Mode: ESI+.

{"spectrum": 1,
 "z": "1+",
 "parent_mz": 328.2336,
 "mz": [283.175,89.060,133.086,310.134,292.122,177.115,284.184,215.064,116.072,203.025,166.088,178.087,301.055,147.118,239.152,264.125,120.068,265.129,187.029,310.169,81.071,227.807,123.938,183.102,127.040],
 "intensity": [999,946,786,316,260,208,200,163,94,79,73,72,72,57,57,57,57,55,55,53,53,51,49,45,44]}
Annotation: Best ion formula, uncertain: C14H34NO7+. This scan alone may not settle the call. Eluted at 0.7 min.
Fragment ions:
81.071: C6H9+
89.060: C4H9O2+
133.086: C6H13O3+ (loss of C8H21NO4)
177.115: C11H15NO+•
283.175: C12H27O7+ (loss of C2H7N)

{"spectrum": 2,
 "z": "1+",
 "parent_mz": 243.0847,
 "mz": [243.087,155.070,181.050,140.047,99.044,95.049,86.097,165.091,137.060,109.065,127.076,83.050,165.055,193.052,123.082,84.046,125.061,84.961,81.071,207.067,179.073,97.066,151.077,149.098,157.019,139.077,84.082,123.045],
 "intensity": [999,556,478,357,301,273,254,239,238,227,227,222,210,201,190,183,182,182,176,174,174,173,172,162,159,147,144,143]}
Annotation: Low-mass fragments fit 127.076 C7H11O2+, 109.065 C7H9O+, 99.044 C5H7O2+, 95.049 C6H7O+, 83.050 C5H7O+. Eluted at 0.6 min.

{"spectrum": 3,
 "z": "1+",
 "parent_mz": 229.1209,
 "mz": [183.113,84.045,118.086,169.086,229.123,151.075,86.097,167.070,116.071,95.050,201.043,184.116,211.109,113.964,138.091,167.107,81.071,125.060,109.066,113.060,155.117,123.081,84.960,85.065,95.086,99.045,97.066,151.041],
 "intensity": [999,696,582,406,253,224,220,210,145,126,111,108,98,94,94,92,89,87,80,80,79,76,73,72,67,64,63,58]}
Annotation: Precursor loses C6H6 to 151.075. Low-mass fragments fit 125.060 C7H9O2+, 113.060 C6H9O2+, 95.086 C7H11+, 95.050 C6H7O+, 86.097 C5H12N+, 85.065 C5H9O+, 81.071 C6H9+. Often a marker: 86.097 (leucine or isoleucine immonium); isomers are possible. Eluted at 0.6 min.

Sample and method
Source given for the study: environmental samples
Mass spectrometer: Q-Exactive
Preparation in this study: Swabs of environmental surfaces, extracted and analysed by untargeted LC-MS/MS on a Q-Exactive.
Material: environmental swab
Setting: human habitat
Title: MS Human Habitat Group 2
Repository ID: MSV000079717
